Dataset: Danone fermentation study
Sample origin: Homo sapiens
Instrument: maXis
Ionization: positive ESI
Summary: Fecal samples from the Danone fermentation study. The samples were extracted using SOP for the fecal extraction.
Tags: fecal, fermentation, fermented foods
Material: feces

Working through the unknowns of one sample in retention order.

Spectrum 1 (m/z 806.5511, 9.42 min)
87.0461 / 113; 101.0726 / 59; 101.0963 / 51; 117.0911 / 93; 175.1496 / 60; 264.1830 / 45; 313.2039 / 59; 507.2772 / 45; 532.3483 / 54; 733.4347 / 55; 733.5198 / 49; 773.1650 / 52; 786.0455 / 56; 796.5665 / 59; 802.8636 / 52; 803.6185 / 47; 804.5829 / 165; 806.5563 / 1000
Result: By mass alone: 117.0911 C6H13O2+, 101.0963 C6H13O+. No formula scored well. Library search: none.

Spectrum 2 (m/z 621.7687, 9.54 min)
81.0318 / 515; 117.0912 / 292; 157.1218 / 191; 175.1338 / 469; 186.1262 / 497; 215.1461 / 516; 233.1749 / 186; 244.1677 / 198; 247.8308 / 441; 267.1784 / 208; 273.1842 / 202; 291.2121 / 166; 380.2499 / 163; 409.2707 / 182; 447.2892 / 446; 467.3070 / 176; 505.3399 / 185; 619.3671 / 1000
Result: By mass alone: 117.0912 C6H13O2+. No formula scored well. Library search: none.

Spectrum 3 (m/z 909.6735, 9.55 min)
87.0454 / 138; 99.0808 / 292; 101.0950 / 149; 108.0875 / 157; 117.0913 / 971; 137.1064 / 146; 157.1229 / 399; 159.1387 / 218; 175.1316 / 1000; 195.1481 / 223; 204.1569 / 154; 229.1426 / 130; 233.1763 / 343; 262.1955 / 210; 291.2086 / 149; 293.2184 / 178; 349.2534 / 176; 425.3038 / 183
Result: By mass alone: 157.1229 C9H17O2+, 117.0913 C6H13O2+, 99.0808 C6H11O+. No formula scored well. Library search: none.

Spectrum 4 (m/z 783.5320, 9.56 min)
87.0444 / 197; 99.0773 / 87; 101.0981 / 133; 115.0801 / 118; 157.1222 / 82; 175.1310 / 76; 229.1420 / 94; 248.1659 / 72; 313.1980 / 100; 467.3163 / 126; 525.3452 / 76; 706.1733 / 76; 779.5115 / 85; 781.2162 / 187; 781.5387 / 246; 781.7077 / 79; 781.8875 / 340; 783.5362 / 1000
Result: By mass alone: 157.1222 C9H17O2+, 87.0444 C4H7O2+. No formula scored well. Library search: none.

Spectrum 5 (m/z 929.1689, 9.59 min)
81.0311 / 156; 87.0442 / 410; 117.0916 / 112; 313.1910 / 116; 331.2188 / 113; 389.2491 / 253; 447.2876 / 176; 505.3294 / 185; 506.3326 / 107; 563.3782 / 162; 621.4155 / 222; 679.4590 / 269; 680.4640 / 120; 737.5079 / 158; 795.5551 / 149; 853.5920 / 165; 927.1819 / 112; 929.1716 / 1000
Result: By mass alone: 117.0916 C6H13O2+, 87.0442 C4H7O2+. No formula scored well. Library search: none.

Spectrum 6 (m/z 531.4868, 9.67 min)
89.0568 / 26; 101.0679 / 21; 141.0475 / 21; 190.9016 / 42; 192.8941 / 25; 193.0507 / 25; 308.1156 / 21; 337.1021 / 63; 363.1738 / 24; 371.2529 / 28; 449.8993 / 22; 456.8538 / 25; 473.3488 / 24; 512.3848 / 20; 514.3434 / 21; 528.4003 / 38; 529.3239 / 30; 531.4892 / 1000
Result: Ion formula probably C32H64N2NaO2+. Another ion of the same compound would help confirm this.

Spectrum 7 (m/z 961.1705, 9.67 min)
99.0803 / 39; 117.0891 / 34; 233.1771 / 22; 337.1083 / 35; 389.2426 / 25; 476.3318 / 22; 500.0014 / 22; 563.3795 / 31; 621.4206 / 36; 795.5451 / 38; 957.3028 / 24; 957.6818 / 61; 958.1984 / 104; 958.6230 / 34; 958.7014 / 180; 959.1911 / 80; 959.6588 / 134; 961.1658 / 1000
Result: By mass alone: 99.0803 C6H11O+. No formula scored well. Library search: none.

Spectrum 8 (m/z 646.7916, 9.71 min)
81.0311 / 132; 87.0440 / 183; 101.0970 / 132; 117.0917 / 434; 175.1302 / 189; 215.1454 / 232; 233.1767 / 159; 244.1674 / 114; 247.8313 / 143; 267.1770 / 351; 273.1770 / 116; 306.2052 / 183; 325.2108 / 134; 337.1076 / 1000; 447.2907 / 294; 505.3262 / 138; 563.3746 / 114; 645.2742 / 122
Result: By mass alone: 117.0917 C6H13O2+, 87.0440 C4H7O2+. No formula scored well. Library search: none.

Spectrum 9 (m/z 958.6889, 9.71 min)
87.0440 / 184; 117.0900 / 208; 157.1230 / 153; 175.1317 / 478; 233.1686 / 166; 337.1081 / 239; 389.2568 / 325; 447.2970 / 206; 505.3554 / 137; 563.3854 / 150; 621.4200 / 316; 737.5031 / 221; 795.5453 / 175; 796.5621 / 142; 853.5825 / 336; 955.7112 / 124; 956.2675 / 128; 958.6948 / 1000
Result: By mass alone: 157.1230 C9H17O2+, 87.0440 C4H7O2+. No formula scored well. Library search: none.

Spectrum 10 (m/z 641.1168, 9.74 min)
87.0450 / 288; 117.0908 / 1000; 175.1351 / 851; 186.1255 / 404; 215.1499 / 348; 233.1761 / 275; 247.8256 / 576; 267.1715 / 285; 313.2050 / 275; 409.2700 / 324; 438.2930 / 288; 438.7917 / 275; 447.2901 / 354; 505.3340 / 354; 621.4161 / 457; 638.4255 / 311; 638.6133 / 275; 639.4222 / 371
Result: Ion formula probably C30H25O16+. A better scan would help confirm this. Much of the strong signal is not assigned to this ion.

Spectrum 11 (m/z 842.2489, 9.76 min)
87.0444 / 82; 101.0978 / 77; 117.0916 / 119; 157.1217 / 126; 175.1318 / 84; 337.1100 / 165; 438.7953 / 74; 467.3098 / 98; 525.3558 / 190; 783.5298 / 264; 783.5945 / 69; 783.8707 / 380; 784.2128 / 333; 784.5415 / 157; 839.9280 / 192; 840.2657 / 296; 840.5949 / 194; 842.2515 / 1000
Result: By mass alone: 117.0916 C6H13O2+, 87.0444 C4H7O2+. No formula scored well. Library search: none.

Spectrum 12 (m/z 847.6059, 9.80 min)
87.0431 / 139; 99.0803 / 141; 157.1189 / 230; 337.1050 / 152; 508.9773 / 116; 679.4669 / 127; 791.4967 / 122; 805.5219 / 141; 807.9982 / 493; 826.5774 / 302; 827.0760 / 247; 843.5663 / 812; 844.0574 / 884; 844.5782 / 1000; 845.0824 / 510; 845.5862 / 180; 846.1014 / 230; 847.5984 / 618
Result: By mass alone: 99.0803 C6H11O+. No formula scored well. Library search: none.

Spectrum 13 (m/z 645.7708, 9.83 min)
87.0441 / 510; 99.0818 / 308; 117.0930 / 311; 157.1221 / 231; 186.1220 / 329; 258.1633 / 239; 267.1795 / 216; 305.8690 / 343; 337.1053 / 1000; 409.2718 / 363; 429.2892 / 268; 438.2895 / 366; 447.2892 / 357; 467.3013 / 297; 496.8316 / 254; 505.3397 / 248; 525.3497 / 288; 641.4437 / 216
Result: By mass alone: 157.1221 C9H17O2+, 87.0441 C4H7O2+. No formula scored well. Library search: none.

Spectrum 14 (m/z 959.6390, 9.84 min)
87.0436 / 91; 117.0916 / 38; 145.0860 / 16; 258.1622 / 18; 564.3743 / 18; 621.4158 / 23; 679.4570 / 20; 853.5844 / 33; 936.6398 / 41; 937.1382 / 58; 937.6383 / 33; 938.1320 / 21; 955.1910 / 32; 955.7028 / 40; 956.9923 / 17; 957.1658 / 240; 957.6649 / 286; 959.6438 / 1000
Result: By mass alone: 145.0860 C7H13O3+, 117.0916 C6H13O2+, 87.0436 C4H7O2+. No formula scored well. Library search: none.

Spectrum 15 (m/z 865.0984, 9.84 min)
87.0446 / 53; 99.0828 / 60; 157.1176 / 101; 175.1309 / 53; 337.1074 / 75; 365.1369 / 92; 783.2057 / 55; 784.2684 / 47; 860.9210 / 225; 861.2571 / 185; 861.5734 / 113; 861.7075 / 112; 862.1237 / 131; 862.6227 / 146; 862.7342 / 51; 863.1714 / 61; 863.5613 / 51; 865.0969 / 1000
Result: By mass alone: 87.0446 C4H7O2+. No formula scored well. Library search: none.
